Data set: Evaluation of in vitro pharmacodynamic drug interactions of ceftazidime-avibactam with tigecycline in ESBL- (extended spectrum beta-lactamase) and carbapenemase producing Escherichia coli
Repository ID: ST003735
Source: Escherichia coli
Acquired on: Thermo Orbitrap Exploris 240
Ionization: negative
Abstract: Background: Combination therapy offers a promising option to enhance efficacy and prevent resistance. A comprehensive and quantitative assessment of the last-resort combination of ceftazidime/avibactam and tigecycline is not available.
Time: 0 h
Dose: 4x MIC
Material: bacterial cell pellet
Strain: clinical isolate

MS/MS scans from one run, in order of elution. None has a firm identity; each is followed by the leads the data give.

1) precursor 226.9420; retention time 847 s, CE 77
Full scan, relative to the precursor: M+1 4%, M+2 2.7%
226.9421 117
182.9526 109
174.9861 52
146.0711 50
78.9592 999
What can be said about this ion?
Reads as inorganic or metal-containing ion. (p = 0.65)

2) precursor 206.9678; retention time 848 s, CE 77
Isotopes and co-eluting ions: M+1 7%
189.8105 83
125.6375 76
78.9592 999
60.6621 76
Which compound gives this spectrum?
[M+Na-2H]- of C3H7O7P; best candidate, uncertain: 3-phosphoglyceric acid, O=C(O)C(O)COP(=O)(O)O. This ion alone may not settle the call. (p = 0.54).
Peak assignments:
- 78.9592 O3P- (C3H5NaO4 lost)

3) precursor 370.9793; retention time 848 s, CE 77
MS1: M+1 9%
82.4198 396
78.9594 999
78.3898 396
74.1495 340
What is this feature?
The ion is C6H13O14P2-. This ion alone may not settle the call. Much of the strong signal is not assigned to this ion.

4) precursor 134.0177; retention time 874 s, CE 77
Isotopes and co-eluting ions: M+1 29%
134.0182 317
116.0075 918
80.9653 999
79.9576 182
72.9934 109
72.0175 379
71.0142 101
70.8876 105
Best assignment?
The ion is C4H5O5-. What was isolated is the M+1 isotope of that ion.

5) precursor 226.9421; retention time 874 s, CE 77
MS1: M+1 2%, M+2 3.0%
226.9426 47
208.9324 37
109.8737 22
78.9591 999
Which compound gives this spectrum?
Reads as inorganic or metal-containing ion. (p = 0.65)

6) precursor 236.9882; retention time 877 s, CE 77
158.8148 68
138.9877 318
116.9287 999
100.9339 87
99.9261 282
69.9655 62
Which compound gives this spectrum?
Reads as inorganic or metal-containing ion. (p = 0.80) The spectrum may be mixed.

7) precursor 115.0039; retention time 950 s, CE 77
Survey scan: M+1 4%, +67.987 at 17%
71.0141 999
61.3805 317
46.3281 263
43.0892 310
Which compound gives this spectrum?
C4H3O4-; most likely C4H4O4 as [M-H]-. No structure assigned. A better scan would help confirm this. (p = 0.89).
Peak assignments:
- 71.0141 C3H3O2- (CO2 lost)
Structure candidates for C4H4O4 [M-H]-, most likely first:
- Fumaric acid, O=C(O)C=CC(=O)O, p=0.43
- 2-oxooxetane-3-carboxylic acid, O=C(O)C1COC1=O, p=0.10
- 2-methyl-3-oxooxirane-2-carboxylic acid, CC1(C(=O)O)OC1=O, p=0.05
- something else, p=0.42

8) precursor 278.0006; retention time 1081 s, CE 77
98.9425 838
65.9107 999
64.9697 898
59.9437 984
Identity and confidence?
Reads as inorganic or metal-containing ion. (p = 0.65)
